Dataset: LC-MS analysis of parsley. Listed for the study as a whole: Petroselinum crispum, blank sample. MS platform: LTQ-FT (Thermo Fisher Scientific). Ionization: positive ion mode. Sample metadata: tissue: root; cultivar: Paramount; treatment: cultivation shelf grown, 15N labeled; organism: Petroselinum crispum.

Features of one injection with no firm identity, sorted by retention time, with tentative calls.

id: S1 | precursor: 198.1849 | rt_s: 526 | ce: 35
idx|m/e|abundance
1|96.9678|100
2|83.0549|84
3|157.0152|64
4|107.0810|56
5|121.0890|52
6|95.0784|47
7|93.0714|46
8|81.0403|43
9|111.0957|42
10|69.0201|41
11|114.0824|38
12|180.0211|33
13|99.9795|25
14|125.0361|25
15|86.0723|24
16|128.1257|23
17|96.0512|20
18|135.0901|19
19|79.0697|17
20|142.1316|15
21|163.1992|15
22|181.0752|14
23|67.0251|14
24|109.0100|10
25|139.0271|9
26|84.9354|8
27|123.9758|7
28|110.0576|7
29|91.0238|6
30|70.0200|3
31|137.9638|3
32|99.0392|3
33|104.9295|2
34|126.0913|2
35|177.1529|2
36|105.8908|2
Ion formula probably C12H24NO+. Much of the strong signal is not assigned to this ion.

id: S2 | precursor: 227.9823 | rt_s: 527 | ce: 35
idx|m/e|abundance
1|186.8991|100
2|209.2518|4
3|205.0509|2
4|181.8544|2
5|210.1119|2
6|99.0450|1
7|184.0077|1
Reads as inorganic or metal-containing ion.

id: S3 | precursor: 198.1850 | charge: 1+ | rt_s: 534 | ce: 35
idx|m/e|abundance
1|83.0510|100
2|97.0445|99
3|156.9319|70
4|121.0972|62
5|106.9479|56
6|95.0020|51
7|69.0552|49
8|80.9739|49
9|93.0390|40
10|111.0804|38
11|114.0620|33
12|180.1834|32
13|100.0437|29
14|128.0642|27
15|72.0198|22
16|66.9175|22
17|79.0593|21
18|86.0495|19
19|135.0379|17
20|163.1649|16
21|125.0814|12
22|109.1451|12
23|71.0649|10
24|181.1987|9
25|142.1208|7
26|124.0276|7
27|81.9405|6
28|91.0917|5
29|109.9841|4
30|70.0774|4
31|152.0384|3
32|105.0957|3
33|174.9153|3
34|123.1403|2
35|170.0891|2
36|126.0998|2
Ion formula probably C12H24NO+. Much of the strong signal is not assigned to this ion.

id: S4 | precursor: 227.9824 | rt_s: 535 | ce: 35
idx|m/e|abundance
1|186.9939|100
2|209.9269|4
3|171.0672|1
Reads as inorganic or metal-containing ion. This scan alone may not settle the call.

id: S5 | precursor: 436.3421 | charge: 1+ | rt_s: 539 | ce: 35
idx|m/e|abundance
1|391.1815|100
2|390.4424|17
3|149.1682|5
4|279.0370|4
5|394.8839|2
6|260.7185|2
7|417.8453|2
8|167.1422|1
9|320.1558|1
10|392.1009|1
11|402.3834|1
Ion formula probably C26H46NO4+. Much of the strong signal is not assigned to this ion.

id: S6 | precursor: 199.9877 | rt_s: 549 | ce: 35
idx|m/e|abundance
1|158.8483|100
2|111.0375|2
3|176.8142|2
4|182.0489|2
Reads as inorganic or metal-containing ion.

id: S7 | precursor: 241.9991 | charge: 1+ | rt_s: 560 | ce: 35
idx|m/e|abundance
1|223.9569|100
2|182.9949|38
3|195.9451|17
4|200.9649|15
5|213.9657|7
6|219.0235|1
Reads as inorganic or metal-containing ion.

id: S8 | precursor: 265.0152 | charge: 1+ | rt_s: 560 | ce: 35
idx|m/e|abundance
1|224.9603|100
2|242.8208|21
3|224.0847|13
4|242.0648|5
Reads as inorganic or metal-containing ion.
